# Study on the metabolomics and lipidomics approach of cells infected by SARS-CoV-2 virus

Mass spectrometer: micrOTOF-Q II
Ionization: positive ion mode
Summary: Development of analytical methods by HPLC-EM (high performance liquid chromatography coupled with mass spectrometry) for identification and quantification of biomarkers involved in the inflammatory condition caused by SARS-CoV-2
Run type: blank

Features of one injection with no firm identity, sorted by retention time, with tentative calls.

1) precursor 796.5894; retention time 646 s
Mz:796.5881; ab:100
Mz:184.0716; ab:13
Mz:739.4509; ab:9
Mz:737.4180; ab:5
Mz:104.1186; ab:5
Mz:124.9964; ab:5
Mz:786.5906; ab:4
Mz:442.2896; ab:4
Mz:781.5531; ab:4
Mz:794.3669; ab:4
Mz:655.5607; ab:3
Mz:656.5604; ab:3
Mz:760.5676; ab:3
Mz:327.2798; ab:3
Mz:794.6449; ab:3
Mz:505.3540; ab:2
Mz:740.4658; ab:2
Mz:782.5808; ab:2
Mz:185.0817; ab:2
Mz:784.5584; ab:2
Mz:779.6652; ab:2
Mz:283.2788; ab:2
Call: Neutral losses: 2 H2O to 760.5676. Fragments with one fitting formula: 104.1186 C4H14N3+. No formula scored well. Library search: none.

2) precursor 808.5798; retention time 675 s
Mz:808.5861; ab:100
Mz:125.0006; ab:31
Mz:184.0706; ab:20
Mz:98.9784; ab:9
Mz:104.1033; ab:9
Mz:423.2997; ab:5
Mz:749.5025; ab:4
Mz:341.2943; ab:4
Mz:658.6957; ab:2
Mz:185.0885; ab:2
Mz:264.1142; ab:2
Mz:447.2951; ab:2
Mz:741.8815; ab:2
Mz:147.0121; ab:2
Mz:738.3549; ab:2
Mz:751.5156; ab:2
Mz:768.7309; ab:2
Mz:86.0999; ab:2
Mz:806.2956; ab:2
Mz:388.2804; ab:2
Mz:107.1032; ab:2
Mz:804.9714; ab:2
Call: Ion formula C46H83NO8P+; adduct and structure open. This scan alone may not settle the call.

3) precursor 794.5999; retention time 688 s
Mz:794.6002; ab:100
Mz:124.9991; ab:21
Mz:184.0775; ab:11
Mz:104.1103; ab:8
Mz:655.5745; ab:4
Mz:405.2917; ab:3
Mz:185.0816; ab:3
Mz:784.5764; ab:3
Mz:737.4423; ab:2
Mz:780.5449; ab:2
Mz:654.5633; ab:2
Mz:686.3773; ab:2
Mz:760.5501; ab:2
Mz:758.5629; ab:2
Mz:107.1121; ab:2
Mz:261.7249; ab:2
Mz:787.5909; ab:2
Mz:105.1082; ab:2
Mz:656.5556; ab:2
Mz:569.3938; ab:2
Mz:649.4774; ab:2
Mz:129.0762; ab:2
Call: Ion formula probably C46H85NO7P+.

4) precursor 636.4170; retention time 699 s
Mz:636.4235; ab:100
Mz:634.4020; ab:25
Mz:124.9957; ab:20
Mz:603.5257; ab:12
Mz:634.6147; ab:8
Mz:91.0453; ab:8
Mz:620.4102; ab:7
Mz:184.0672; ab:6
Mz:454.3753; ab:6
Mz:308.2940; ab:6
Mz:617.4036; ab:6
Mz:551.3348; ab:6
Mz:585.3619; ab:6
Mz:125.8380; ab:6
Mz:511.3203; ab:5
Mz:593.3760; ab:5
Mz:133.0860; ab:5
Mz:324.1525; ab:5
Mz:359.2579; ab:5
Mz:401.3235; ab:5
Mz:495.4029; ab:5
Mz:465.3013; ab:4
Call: Neutral losses: C2H8NO4P to 495.4029. Fragments with one fitting formula: 133.0860 C6H13O3+. No formula scored well. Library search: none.

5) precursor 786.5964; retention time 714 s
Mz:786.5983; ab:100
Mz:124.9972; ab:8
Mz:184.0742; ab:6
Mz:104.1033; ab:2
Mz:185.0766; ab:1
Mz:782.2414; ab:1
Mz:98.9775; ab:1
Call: Ion formula C44H85NO8P+; adduct and structure open.

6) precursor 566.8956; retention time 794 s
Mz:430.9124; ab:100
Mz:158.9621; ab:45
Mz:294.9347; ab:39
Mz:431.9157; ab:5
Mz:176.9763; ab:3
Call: Likely inorganic or metal-containing ion. (p = 0.80)

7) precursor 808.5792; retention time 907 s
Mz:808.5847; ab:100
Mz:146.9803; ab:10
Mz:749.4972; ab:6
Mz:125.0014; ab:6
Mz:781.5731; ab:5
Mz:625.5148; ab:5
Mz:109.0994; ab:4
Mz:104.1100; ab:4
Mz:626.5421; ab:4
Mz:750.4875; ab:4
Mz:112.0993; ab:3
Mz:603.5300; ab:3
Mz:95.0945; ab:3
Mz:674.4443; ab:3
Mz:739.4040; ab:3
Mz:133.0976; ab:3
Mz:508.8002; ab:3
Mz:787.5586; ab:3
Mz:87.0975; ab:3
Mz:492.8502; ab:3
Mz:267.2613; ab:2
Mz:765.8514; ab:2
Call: Ion formula probably C46H83NO8P+.

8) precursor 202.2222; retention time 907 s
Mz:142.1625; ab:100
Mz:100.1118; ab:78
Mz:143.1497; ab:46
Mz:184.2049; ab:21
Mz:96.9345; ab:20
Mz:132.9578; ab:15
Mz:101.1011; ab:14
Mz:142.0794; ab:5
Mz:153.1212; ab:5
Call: Neutral losses: C3H9N to 143.1497. No formula scored well. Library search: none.

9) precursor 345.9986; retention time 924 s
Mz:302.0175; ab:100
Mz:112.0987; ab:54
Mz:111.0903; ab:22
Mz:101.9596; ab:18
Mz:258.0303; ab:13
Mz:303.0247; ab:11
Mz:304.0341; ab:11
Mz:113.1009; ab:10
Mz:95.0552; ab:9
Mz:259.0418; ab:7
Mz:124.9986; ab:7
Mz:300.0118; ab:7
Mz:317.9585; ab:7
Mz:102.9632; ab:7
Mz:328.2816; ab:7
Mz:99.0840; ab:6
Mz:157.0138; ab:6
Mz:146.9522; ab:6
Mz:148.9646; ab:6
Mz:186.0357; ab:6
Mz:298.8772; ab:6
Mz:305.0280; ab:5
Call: Fragments with one fitting formula: 111.0903 C6H11N2+. No formula scored well. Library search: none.
